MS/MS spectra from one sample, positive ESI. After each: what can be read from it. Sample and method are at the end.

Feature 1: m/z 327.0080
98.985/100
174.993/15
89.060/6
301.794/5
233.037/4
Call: Tentative composition C9H19Cl3O4P+. Retention 6.8 min. CE 40.

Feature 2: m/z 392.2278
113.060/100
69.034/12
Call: Tentatively C=C(C)C(=O)OCCOCCOCCOCCOCCOC(=O)C(=C)C (C18H30O8, [M+NH4]+). Retention 6.9 min. CE 40.
Chance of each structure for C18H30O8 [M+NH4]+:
C=C(C)C(=O)OCCOCCOCCOCCOCCOC(=O)C(=C)C (68%)
not listed (32%)
Peak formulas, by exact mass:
113.060 C6H9O2+
69.034 C4H5O+

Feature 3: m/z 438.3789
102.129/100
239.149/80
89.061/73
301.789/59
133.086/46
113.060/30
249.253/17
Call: Tentative composition C23H52NO6+. Class: Organooxygen compounds. Retention 6.9 min. CE 40.
Peak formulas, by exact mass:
113.060 C6H9O2+

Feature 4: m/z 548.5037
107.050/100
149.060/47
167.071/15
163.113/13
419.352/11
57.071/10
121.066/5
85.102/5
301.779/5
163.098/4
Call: [M+NH4]+ of C35H62O3; probably Irganox 1076, CCCCCCCCCCCCCCCCCCOC(=O)CCc1cc(C(C)(C)C)c(O)c(C(C)(C)C)c1 or a near isomer. Class: Fatty Acyls. Retention 6.9 min. CE 40.
Chance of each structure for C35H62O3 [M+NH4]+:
Irganox 1076, CCCCCCCCCCCCCCCCCCOC(=O)CCc1cc(C(C)(C)C)c(O)c(C(C)(C)C)c1 (81%)
not listed (19%)
Peak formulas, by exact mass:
167.071 C9H11O3+
163.113 C11H15O+
149.060 C9H9O2+
121.066 C8H9O+
107.050 C7H7O+
85.102 C6H13+
57.071 C4H9+

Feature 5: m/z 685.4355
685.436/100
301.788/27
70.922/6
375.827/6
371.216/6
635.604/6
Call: Tentative composition C42H63NaO4P+. This ion alone may not settle the call. Retention 6.9 min. CE 40.

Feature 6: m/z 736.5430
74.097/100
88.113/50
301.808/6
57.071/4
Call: By mass alone: 88.113 C5H14N+, 74.097 C4H12N+. Formula candidates: C46H75NO4P+, score 0.16. Retention 6.9 min. CE 40.

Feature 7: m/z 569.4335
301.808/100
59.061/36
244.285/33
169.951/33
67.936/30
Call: The ion is C35H62KO3+. This ion alone may not settle the call. Some main peaks are unassigned, so the spectrum may be mixed. Retention 6.9 min. CE 40.

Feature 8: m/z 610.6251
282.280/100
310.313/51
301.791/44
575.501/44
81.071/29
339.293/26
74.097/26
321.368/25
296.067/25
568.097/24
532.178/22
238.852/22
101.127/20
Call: By mass alone: 81.071 C6H9+, 74.097 C4H12N+. Retention 6.9 min. CE 40.

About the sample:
Acquired on: Thermo Q Exactive HF hybrid Orbitrap
Run type: blank
Dataset: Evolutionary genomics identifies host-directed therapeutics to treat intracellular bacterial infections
